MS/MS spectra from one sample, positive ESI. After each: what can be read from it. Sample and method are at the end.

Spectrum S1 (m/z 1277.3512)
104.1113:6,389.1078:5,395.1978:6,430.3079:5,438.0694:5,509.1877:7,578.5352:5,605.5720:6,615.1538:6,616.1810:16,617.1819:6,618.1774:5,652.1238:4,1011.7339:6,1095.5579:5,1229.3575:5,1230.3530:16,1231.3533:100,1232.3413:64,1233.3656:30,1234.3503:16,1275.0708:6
Precursor loses HNCO to 1234.3503, CO2 to 1233.3656, CH2O2 to 1231.3533. Formula: undetermined. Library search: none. RT 397 s.

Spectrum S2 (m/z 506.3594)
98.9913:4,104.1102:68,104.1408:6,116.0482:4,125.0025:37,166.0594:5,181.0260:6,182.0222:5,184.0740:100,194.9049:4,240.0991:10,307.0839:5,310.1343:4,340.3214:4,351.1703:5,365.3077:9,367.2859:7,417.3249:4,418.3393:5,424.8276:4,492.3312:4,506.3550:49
Ion formula C26H53NO6P+; adduct and structure open. Class: Glycerophospholipids. This scan alone may not settle the call. RT 424 s.
Annotated peaks: 181.0260 C5H10O5P+; 182.0222 C4H9NO5P+; 184.0740 C5H15NO4P+; 240.0991 C8H19NO5P+; 340.3214 C21H42NO2+; 506.3550 C26H53NO6P+ precursor

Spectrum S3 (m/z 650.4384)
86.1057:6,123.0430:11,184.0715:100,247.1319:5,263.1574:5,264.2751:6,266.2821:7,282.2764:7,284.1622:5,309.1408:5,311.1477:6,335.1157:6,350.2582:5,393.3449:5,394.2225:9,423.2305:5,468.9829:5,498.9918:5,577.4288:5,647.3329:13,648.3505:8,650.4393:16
Ion formula probably C33H65NO9P+. RT 466 s.

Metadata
Source: Homo sapiens
Acquired on: maXis
Preparation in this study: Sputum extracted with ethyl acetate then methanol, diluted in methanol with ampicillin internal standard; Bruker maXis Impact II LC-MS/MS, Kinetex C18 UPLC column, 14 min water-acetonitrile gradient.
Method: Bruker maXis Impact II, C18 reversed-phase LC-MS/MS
Clinical group: cystic fibrosis
Extract: ethyl acetate and methanol
Material: sputum
Data set: Longitudinal CF Sputum Samples
Keywords: Cystic Fibrosis
